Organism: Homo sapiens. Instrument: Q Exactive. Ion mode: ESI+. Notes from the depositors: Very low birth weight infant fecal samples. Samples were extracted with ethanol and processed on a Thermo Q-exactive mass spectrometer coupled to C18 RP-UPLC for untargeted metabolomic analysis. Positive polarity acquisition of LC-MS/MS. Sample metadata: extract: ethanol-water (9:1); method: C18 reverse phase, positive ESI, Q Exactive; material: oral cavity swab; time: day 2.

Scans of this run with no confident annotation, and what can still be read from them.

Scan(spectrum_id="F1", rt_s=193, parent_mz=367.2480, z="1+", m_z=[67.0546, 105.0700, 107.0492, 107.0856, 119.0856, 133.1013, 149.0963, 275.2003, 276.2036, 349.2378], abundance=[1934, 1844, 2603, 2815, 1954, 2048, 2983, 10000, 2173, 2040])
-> A weak lead: MG 18:4;O, C21H34O5, [M+H]+.
Annotated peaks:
- 349.2378: C21H33O4+ (loss of H2O)
- 275.2003: C18H27O2+ (loss of C3H8O3)
- 149.0963: C10H13O+
- 133.1013: C10H13+
- 119.0856: C9H11+
- 107.0856: C8H11+
- 107.0492: C7H7O+
- 105.0700: C8H9+
- 67.0546: C5H7+

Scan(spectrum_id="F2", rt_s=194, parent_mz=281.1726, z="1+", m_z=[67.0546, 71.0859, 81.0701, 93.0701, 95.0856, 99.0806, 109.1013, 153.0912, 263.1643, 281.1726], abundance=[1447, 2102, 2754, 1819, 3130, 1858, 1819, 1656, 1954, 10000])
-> Fragments with one fitting formula: 109.1013 C8H13+, 95.0856 C7H11+, 81.0701 C6H9+, 71.0859 C5H11+, 67.0546 C5H7+. Formula candidates: C10H26N4O3P+ (score 0.16, explains 95%).

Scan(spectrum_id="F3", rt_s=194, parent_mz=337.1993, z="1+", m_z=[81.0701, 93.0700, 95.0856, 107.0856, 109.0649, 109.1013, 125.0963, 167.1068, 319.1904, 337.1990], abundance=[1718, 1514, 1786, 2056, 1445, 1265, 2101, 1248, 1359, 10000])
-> Ion formula probably C19H29O5+. This scan alone may not settle the call.
Annotated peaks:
- 337.1990: C19H29O5+ precursor
- 319.1904: C19H27O4+ (loss of H2O)
- 167.1068: C10H15O2+
- 125.0963: C8H13O+
- 109.1013: C8H13+
- 109.0649: C7H9O+
- 107.0856: C8H11+
- 95.0856: C7H11+
- 93.0700: C7H9+
- 81.0701: C6H9+

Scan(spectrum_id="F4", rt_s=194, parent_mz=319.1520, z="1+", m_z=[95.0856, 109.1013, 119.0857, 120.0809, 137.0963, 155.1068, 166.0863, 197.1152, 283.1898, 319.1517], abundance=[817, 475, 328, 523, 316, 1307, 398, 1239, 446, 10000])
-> Fragments with one fitting formula: 120.0809 C8H10N+, 119.0857 C9H11+, 109.1013 C8H13+, 95.0856 C7H11+. Possible markers: 120.0809 (phenylalanine immonium).

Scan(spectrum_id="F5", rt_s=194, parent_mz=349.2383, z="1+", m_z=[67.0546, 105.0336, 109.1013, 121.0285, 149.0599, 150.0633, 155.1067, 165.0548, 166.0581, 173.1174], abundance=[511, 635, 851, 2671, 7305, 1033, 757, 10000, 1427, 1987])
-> C21H33O4+; most likely C21H32O4 as [M+H]+. No structure assigned.
Annotated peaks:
- 173.1174: C9H17O3+
- 165.0548: C9H9O3+
- 155.1067: C9H15O2+
- 149.0599: C9H9O2+
- 121.0285: C7H5O2+
- 109.1013: C8H13+
- 105.0336: C7H5O+
- 67.0546: C5H7+

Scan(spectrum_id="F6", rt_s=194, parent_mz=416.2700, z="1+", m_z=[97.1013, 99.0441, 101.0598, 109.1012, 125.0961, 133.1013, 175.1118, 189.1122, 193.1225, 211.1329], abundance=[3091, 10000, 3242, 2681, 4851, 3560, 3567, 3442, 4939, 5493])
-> Fragments with one fitting formula: 133.1013 C10H13+, 109.1012 C8H13+, 97.1013 C7H13+.

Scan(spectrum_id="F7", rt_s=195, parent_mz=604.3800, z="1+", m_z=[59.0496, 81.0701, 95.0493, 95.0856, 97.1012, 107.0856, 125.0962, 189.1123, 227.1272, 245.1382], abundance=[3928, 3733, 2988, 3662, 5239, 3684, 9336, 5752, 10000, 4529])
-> Tentatively Cc1cc(CCC(=O)OCCOCCOCCOC(=O)CCc2cc(C)c(O)c(C(C)(C)C)c2)cc(C(C)(C)C)c1O (C34H50O8, [M+NH4]+). This scan alone may not settle the call.
Annotated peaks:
- 245.1382: C12H21O5+
- 227.1272: C12H19O4+
- 189.1123: C9H17O4+
- 125.0962: C8H13O+
- 107.0856: C8H11+
- 97.1012: C7H13+
- 95.0856: C7H11+
- 95.0493: C6H7O+
- 81.0701: C6H9+
- 59.0496: C3H7O+
Ranked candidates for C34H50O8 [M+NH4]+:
- 0.55 Cc1cc(CCC(=O)OCCOCCOCCOC(=O)CCc2cc(C)c(O)c(C(C)(C)C)c2)cc(C(C)(C)C)c1O
- 0.45 not listed

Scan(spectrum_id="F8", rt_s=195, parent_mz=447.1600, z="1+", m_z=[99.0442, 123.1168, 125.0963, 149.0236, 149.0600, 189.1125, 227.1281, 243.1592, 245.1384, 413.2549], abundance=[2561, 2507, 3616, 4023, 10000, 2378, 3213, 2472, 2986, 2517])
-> Fragments with one fitting formula: 123.1168 C9H15+. Formula candidates: C18H27N2O11+ (score 0.21, explains 95%).

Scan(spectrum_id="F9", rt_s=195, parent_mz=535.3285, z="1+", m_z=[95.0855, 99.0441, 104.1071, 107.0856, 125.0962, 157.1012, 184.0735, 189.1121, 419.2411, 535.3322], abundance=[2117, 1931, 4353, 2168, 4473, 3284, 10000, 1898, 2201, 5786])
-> Fragments with one fitting formula: 157.1012 C12H13+, 107.0856 C8H11+, 104.1071 C5H14NO+, 95.0855 C7H11+. Possible markers: 104.1071 (choline).

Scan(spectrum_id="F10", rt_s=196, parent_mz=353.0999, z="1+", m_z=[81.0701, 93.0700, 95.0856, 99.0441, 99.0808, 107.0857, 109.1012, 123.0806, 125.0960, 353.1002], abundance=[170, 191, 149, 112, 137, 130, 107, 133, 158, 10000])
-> Ion formula probably C18H18NaO6+.
Annotated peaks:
- 353.1002: C18H18NaO6+ precursor
- 125.0960: C8H13O+
- 123.0806: C8H11O+
- 109.1012: C8H13+
- 107.0857: C8H11+
- 99.0808: C6H11O+
- 99.0441: C5H7O2+
- 95.0856: C7H11+
- 93.0700: C7H9+
- 81.0701: C6H9+

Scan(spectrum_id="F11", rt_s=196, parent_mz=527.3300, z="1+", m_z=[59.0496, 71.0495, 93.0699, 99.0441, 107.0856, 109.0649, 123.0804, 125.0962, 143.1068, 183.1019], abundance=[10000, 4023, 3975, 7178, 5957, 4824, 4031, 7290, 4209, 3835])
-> Fragments with one fitting formula: 107.0856 C8H11+, 93.0699 C7H9+, 59.0496 C3H7O+. Formula candidates: C31H47N2O3S+ (score 0.08, explains 100%).

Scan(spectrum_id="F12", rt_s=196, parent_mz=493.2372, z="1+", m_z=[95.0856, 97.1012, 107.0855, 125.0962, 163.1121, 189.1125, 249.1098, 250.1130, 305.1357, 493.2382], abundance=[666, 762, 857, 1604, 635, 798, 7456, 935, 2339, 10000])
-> C24H38NaO9+; most likely C24H38O9 as [M+Na]+. No structure assigned.
Annotated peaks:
- 493.2382: C24H38NaO9+ precursor
- 305.1357: C15H22NaO5+
- 249.1098: C12H18NaO4+
- 189.1125: C9H17O4+
- 163.1121: C11H15O+
- 125.0962: C8H13O+
- 107.0855: C8H11+
- 97.1012: C7H13+
- 95.0856: C7H11+

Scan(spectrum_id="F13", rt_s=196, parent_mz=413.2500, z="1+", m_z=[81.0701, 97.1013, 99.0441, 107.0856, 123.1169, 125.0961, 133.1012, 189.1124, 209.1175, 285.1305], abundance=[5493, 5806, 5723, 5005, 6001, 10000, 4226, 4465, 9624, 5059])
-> Fragments with one fitting formula: 133.1012 C10H13+, 123.1169 C9H15+, 107.0856 C8H11+, 97.1013 C7H13+, 81.0701 C6H9+.

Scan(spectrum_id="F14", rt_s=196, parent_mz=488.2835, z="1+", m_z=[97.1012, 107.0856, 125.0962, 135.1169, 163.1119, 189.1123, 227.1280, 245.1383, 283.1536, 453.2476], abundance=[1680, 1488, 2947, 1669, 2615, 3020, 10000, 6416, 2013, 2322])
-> Losses from the precursor: H2O + NH3 to 453.2476. Fragments with one fitting formula: 135.1169 C10H15+, 107.0856 C8H11+, 97.1012 C7H13+. Formula candidates: C24H42NO9+ (score 0.21, explains 93%).

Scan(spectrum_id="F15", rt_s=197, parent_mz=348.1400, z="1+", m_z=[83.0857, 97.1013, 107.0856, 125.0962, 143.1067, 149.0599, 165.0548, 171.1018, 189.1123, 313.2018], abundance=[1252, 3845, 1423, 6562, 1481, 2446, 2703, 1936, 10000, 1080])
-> Fragments with one fitting formula: 107.0856 C8H11+, 97.1013 C7H13+, 83.0857 C6H11+.

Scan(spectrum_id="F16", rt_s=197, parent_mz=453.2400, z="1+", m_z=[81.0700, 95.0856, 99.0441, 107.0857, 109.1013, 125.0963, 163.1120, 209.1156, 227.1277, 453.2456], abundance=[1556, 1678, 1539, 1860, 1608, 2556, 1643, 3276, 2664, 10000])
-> Fragments with one fitting formula: 109.1013 C8H13+, 107.0857 C8H11+, 95.0856 C7H11+, 81.0700 C6H9+.

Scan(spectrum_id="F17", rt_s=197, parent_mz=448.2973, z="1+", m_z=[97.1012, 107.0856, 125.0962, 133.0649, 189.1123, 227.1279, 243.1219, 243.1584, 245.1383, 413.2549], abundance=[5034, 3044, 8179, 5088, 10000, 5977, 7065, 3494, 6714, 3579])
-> Fragments with one fitting formula: 107.0856 C8H11+, 97.1012 C7H13+.

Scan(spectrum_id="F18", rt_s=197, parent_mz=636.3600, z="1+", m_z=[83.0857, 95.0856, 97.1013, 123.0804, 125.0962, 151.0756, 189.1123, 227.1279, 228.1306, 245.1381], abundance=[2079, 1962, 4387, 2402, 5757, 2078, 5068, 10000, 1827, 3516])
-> Ion formula probably C30H54NO13+.
Annotated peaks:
- 245.1381: C12H21O5+
- 227.1279: C12H19O4+
- 189.1123: C9H17O4+
- 151.0756: C9H11O2+
- 125.0962: C8H13O+
- 123.0804: C8H11O+
- 97.1013: C7H13+
- 95.0856: C7H11+
- 83.0857: C6H11+

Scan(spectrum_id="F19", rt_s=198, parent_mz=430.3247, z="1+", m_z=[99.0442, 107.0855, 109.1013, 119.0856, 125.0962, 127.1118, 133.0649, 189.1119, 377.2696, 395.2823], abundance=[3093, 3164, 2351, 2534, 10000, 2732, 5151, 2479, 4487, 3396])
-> Fragments with one fitting formula: 119.0856 C9H11+, 109.1013 C8H13+, 107.0855 C8H11+.

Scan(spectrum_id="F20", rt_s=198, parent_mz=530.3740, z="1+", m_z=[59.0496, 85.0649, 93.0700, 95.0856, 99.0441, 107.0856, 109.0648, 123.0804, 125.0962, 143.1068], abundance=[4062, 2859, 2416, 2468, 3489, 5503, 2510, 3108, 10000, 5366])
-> Fragments with one fitting formula: 107.0856 C8H11+, 95.0856 C7H11+, 93.0700 C7H9+, 59.0496 C3H7O+.

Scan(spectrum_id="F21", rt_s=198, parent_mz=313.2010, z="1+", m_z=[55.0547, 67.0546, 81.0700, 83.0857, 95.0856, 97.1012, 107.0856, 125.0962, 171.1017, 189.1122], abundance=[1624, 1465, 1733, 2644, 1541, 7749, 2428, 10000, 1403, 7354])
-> Ion formula probably C17H29O5+.
Annotated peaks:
- 189.1122: C9H17O4+
- 171.1017: C9H15O3+
- 125.0962: C8H13O+
- 107.0856: C8H11+
- 97.1012: C7H13+
- 95.0856: C7H11+
- 83.0857: C6H11+
- 81.0700: C6H9+
- 67.0546: C5H7+
- 55.0547: C4H7+

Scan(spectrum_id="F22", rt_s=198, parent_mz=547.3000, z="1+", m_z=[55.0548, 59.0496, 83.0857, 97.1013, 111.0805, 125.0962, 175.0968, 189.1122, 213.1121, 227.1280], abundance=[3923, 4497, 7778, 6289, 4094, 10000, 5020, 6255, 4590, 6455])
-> Fragments with one fitting formula: 97.1013 C7H13+, 83.0857 C6H11+, 59.0496 C3H7O+, 55.0548 C4H7+.

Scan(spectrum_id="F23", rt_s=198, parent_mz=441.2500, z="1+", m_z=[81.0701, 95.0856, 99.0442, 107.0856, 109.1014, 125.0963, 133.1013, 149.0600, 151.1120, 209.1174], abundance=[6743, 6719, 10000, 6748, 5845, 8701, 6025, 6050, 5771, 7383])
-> Ion formula probably C23H37O8+.
Annotated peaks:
- 209.1174: C12H17O3+
- 151.1120: C10H15O+
- 149.0600: C9H9O2+
- 133.1013: C10H13+
- 125.0963: C8H13O+
- 109.1014: C8H13+
- 107.0856: C8H11+
- 99.0442: C5H7O2+
- 95.0856: C7H11+
- 81.0701: C6H9+

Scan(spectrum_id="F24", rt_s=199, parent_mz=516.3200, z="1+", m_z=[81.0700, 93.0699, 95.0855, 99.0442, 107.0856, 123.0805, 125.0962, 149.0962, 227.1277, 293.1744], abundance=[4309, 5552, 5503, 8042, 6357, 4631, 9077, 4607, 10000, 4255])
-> Ion formula probably C26H46NO9+.
Annotated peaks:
- 293.1744: C17H25O4+
- 227.1277: C12H19O4+
- 149.0962: C10H13O+
- 125.0962: C8H13O+
- 123.0805: C8H11O+
- 107.0856: C8H11+
- 99.0442: C5H7O2+
- 95.0855: C7H11+
- 93.0699: C7H9+
- 81.0700: C6H9+
Ranked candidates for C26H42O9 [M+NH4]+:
- 0.43 Pseudomonic acid D, CC(=CC(=O)OCCCCC=CCCC(=O)O)CC1OCC(CC2OC2C(C)C(C)O)C(O)C1O
- 0.57 not listed

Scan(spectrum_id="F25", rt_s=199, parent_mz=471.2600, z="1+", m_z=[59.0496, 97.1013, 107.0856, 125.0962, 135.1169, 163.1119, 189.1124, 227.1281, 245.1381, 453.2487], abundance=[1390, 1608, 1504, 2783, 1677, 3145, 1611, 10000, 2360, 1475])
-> C24H39O9+; most likely C24H38O9 as [M+H]+. No structure assigned.
Annotated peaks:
- 453.2487: C24H37O8+ (loss of H2O)
- 245.1381: C12H21O5+
- 227.1281: C12H19O4+
- 189.1124: C9H17O4+
- 163.1119: C11H15O+
- 135.1169: C10H15+
- 125.0962: C8H13O+
- 107.0856: C8H11+
- 97.1013: C7H13+
- 59.0496: C3H7O+

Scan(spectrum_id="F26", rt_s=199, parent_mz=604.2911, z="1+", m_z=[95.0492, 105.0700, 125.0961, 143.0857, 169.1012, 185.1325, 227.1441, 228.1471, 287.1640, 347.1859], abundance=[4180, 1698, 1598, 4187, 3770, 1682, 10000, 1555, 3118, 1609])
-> Fragments with one fitting formula: 169.1012 C13H13+, 143.0857 C11H11+, 105.0700 C8H9+. Formula candidates: C35H42NO8+ (score 0.14, explains 96%).

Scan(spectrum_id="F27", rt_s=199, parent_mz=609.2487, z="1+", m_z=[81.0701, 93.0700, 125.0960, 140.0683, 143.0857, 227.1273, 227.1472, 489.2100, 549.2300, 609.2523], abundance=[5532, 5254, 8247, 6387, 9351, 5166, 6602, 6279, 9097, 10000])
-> Ion formula probably C28H42NaO13+. This scan alone may not settle the call.
Annotated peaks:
- 609.2523: C28H42NaO13+ precursor
- 549.2300: C26H38NaO11+ (loss of C2H4O2)
- 227.1273: C12H19O4+
- 143.0857: C11H11+
- 125.0960: C8H13O+
- 93.0700: C7H9+
- 81.0701: C6H9+

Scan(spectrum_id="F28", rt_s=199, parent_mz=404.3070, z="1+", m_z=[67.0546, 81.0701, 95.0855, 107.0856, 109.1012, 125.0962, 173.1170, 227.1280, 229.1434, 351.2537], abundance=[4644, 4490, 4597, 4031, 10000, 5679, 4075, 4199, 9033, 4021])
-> Fragments with one fitting formula: 109.1012 C8H13+, 107.0856 C8H11+, 95.0855 C7H11+, 81.0701 C6H9+, 67.0546 C5H7+.

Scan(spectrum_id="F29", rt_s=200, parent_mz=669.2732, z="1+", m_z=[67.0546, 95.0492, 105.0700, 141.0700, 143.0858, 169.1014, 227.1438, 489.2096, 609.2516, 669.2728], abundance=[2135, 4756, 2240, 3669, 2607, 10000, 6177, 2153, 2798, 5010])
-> C30H46NaO15+; most likely C30H46O15 as [M+Na]+. No structure assigned. Another ion of the same compound would help confirm this.
Annotated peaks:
- 669.2728: C30H46NaO15+ precursor
- 609.2516: C28H42NaO13+ (loss of C2H4O2)
- 489.2096: C24H34NaO9+
- 227.1438: C16H19O+
- 169.1014: C13H13+
- 143.0858: C11H11+
- 141.0700: C11H9+
- 105.0700: C8H9+
- 95.0492: C6H7O+
- 67.0546: C5H7+

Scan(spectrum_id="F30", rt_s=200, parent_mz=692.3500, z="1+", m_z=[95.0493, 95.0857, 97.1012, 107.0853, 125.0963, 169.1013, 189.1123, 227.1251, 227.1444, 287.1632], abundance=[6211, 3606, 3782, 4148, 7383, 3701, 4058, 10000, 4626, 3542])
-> Fragments with one fitting formula: 169.1013 C13H13+, 107.0853 C8H11+, 97.1012 C7H13+, 95.0857 C7H11+.

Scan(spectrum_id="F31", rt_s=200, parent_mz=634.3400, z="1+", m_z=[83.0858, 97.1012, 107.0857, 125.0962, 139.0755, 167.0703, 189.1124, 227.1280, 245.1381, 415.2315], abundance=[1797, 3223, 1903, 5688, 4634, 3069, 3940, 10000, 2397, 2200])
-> Ion formula probably C30H52NO13+.
Annotated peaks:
- 415.2315: C21H35O8+
- 245.1381: C12H21O5+
- 227.1280: C12H19O4+
- 189.1124: C9H17O4+
- 167.0703: C9H11O3+
- 139.0755: C8H11O2+
- 125.0962: C8H13O+
- 107.0857: C8H11+
- 97.1012: C7H13+
- 83.0858: C6H11+

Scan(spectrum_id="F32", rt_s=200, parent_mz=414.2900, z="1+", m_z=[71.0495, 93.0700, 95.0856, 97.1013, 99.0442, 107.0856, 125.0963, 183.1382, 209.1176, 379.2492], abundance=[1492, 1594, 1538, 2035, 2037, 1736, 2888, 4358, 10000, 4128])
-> Fragments with one fitting formula: 107.0856 C8H11+, 97.1013 C7H13+, 95.0856 C7H11+, 93.0700 C7H9+.

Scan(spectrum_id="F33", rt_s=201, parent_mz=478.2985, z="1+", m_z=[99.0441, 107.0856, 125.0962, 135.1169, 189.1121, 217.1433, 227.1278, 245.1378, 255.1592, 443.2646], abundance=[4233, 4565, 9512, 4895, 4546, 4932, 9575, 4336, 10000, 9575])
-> Ion formula probably C23H44NO9+.
Annotated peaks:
- 443.2646: C23H39O8+ (loss of H2O + NH3)
- 255.1592: C14H23O4+
- 245.1378: C12H21O5+
- 227.1278: C12H19O4+
- 217.1433: C11H21O4+
- 189.1121: C9H17O4+
- 135.1169: C10H15+
- 125.0962: C8H13O+
- 107.0856: C8H11+
- 99.0441: C5H7O2+

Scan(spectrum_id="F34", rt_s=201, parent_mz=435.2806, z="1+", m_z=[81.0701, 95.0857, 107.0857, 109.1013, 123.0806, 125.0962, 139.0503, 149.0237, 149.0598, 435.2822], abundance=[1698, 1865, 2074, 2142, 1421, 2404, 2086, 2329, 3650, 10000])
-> Fragments with one fitting formula: 109.1013 C8H13+, 107.0857 C8H11+, 95.0857 C7H11+, 81.0701 C6H9+.
